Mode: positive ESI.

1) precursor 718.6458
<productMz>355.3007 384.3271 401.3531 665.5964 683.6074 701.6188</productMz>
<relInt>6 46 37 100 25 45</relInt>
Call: Likely formula C44H80N2O4 ([M+NH4]+, ion C44H84N3O4+). Observed at 9.6 min.
Fragment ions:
  701.6188: C44H81N2O4+ (loss of NH3)
  683.6074: C44H79N2O3+ (loss of H2O + NH3)
  665.5964: C44H77N2O2+ (loss of 2 H2O + NH3)
  401.3531: C26H45N2O+
  384.3271: C26H42NO+
  355.3007: C25H39O+
Ranked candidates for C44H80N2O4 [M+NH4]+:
  30% CCCCCCC(O)CCCCCCCCCCC(=O)NCc1cccc(CNC(=O)CCCCCCCCCCC(O)CCCCCC)c1
  8% CCCCCCC(O)CCCCCCCCCCC(=O)NCc1ccc(CNC(=O)CCCCCCCCCCC(O)CCCCCC)cc1
  62% none of these

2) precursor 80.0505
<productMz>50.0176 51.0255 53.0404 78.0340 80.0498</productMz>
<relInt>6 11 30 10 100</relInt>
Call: The ion is C5H6N+. Observed at 9.6 min.

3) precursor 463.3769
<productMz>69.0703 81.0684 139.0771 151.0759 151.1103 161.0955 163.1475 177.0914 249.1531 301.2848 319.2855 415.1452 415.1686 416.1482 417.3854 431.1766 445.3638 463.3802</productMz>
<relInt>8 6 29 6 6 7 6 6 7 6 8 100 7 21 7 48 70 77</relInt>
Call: Ion formula probably C29H51O4+. This scan alone may not settle the call. Observed at 9.5 min.

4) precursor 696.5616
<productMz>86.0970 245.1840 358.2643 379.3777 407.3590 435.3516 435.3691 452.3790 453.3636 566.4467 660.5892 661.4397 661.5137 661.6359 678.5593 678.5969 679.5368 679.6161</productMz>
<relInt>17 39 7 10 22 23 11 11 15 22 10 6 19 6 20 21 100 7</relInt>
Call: Likely formula C38H70N4O6 ([M+NH4]+, ion C38H74N5O6+). This scan alone may not settle the call. Observed at 9.6 min.
Fragment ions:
  679.5368: C38H71N4O6+ (loss of NH3)
  566.4467: C36H58N2O3+•
  453.3636: C21H49N4O6+
  452.3790: C21H50N5O5+
  435.3516: C21H47N4O5+
  407.3590: C20H47N4O4+
  379.3777: C23H47N4+
  86.0970: C5H12N+
Ranked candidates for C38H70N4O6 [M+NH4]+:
  7% CCCCCCCCCCCC1CC(=O)NC(CC(C)C)C(=O)NC(CC(C)C)C(=O)NC(CC(C)C)C(=O)NC(CC(C)C)C(=O)O1 (in silico)
  3% CC(C)CCCCCCCCC1CC(=O)NC(CC(C)C)C(=O)NC(CC(C)C)C(=O)NC(CC(C)C)C(=O)NC(CC(C)C)C(=O)O1 (in silico)
  90% none of these

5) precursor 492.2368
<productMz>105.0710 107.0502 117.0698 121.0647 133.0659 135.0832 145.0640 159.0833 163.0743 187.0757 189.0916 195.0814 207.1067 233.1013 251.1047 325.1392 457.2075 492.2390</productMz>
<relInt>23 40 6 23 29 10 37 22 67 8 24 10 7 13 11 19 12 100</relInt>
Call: Likely formula C29H30O6 ([M+NH4]+, ion C29H34NO6+). Observed at 9.6 min.
Fragment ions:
  492.2390: C29H34NO6+ precursor
  233.1013: C10H17O6+
  195.0814: C14H11O+
  189.0916: C12H13O2+
  187.0757: C12H11O2+
  163.0743: C10H11O2+
  145.0640: C10H9O+
  133.0659: C9H9O+
  121.0647: C8H9O+
  117.0698: C9H9+
  107.0502: C7H7O+
  105.0710: C8H9+
Ranked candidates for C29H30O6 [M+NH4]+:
  9% c1ccc(OCC2CO2)c(Cc2cccc(Cc3ccccc3OCC3CO3)c2OCC2CO2)c1
  6% CC(c1ccc(OCC2CO2)cc1)(c1ccc(OCC2CO2)cc1)c1ccc(OCC2CO2)cc1
  4% c1cc(OCC2CO2)ccc1Cc1ccc(Cc2ccc(OCC3CO3)cc2)c(OCC2CO2)c1
  81% none of these

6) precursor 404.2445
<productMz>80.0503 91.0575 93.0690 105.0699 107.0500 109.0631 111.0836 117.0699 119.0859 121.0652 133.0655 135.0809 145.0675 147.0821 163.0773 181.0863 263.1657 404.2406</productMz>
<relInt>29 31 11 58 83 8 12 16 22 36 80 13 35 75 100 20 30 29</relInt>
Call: Likely formula C23H33NO5 ([M+H]+, ion C23H34NO5+). Observed at 9.5 min.
Fragment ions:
  404.2406: C23H34NO5+ precursor
  263.1657: C16H23O3+
  181.0863: C10H13O3+
  135.0809: C9H11O+
  133.0655: C9H9O+
  121.0652: C8H9O+
  119.0859: C9H11+
  117.0699: C9H9+
  107.0500: C7H7O+
  105.0699: C8H9+
  93.0690: C7H9+
  80.0503: C5H6N+

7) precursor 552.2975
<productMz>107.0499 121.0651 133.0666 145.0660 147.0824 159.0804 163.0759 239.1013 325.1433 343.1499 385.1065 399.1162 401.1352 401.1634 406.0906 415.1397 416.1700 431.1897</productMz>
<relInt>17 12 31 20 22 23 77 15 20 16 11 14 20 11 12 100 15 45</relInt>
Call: Ion formula probably C32H42NO7+. This scan alone may not settle the call. Observed at 9.5 min.

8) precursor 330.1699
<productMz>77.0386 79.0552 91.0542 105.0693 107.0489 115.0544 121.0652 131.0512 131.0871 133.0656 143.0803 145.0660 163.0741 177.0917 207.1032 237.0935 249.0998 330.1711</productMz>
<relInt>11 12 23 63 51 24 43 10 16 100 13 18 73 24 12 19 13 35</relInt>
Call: Tentatively c1cc(OCC2CO2)ccc1Cc1ccc(OCC2CO2)cc1 or a related isomer (C19H20O4, [M+NH4]+). Class: Benzene and substituted derivatives. Observed at 9.5 min.
Fragment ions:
  330.1711: C19H24NO4+ precursor
  249.0998: C13H15NO4+•
  207.1032: C12H15O3+
  177.0917: C11H13O2+
  163.0741: C10H11O2+
  145.0660: C10H9O+
  133.0656: C9H9O+
  121.0652: C8H9O+
  115.0544: C9H7+
  107.0489: C7H7O+
  105.0693: C8H9+
  91.0542: C7H7+
  79.0552: C6H7+
  77.0386: C6H5+
Ranked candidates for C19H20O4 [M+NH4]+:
  30% c1cc(OCC2CO2)ccc1Cc1ccc(OCC2CO2)cc1
  12% c1ccc(OCC2CO2)c(Cc2ccccc2OCC2CO2)c1
  7% c1ccc(OCC2CO2)c(Cc2ccc(OCC3CO3)cc2)c1
  51% none of these

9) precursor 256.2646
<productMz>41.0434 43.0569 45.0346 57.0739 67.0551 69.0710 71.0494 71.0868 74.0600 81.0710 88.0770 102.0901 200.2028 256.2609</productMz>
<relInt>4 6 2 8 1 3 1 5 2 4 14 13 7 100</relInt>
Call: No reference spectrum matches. No confident formula. Precursor loses C4H8 to 200.2028. Small ions: 74.0600 C3H8NO+, 69.0710 C5H9+, 45.0346 C2H5O+. Observed at 9.5 min.

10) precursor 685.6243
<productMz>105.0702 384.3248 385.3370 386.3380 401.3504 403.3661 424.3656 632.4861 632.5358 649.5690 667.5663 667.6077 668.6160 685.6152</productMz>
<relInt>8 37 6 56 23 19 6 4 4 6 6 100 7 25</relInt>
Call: The ion is C44H81N2O3+. This scan alone may not settle the call. Observed at 9.5 min.

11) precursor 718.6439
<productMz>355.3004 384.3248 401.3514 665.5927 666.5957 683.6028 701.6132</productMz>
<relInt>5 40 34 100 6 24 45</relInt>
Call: Likely formula C44H80N2O4 ([M+NH4]+, ion C44H84N3O4+). Observed at 9.6 min.

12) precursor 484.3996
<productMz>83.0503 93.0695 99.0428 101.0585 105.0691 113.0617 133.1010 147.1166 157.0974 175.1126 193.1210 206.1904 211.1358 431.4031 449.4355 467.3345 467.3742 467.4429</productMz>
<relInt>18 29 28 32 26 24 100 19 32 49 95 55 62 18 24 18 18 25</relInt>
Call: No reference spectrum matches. Ranked ion formulas (unconfirmed): C28H54NO5+ (score 0.89, explains 70%). Under C28H54NO5+: peaks explained: 467.3742 C28H51O5+, 206.1904 C14H24N+, 193.1210 C12H17O2+, 175.1126 C12H15O+, 147.1166 C11H15+, 133.1010 C10H13+, 105.0691 C8H9+, 101.0585 C5H9O2+, 93.0695 C7H9+, 83.0503 C5H7O+. Precursor loses NH3 to 467.3742. Observed at 9.6 min.

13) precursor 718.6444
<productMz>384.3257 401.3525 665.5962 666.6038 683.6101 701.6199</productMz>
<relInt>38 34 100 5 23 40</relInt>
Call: Likely formula C44H80N2O4 ([M+NH4]+, ion C44H84N3O4+). Observed at 9.6 min.
Fragment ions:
  701.6199: C44H81N2O4+ (loss of NH3)
  683.6101: C44H79N2O3+ (loss of H2O + NH3)
  665.5962: C44H77N2O2+ (loss of 2 H2O + NH3)
  401.3525: C26H45N2O+
  384.3257: C26H42NO+
Ranked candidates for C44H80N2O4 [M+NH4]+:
  30% CCCCCCC(O)CCCCCCCCCCC(=O)NCc1cccc(CNC(=O)CCCCCCCCCCC(O)CCCCCC)c1
  8% CCCCCCC(O)CCCCCCCCCCC(=O)NCc1ccc(CNC(=O)CCCCCCCCCCC(O)CCCCCC)cc1
  62% none of these

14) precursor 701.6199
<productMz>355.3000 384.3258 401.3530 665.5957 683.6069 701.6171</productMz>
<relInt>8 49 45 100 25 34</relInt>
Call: Tentatively CCCCCCC(O)CCCCCCCCCCC(=O)NCc1cccc(CNC(=O)CCCCCCCCCCC(O)CCCCCC)c1 or a related isomer (C44H80N2O4, [M+H]+). Class: Fatty Acyls. Observed at 9.5 min.
Fragment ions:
  701.6171: C44H81N2O4+ precursor
  683.6069: C44H79N2O3+ (loss of H2O)
  665.5957: C44H77N2O2+ (loss of 2 H2O)
  401.3530: C26H45N2O+
  384.3258: C26H42NO+
  355.3000: C25H39O+
Ranked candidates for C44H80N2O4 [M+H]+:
  55% CCCCCCC(O)CCCCCCCCCCC(=O)NCc1cccc(CNC(=O)CCCCCCCCCCC(O)CCCCCC)c1
  5% CCCCCCC(O)CCCCCCCCCCC(=O)NCc1ccc(CNC(=O)CCCCCCCCCCC(O)CCCCCC)cc1
  40% none of these

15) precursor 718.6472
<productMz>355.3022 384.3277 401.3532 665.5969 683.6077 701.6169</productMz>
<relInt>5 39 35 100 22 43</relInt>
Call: Likely formula C44H80N2O4 ([M+NH4]+, ion C44H84N3O4+). Observed at 9.5 min.
Fragment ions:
  701.6169: C44H81N2O4+ (loss of NH3)
  683.6077: C44H79N2O3+ (loss of H2O + NH3)
  665.5969: C44H77N2O2+ (loss of 2 H2O + NH3)
  401.3532: C26H45N2O+
  384.3277: C26H42NO+
  355.3022: C25H39O+
Ranked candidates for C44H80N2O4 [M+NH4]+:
  30% CCCCCCC(O)CCCCCCCCCCC(=O)NCc1cccc(CNC(=O)CCCCCCCCCCC(O)CCCCCC)c1
  8% CCCCCCC(O)CCCCCCCCCCC(=O)NCc1ccc(CNC(=O)CCCCCCCCCCC(O)CCCCCC)cc1
  62% none of these

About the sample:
Source given for the study: unidentified soil organisms
MS platform: TripleTOF 5600
Run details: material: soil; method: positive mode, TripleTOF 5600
Study: Nitrogen deposition soil samples
Keywords: untargeted soil metabolomics
MassIVE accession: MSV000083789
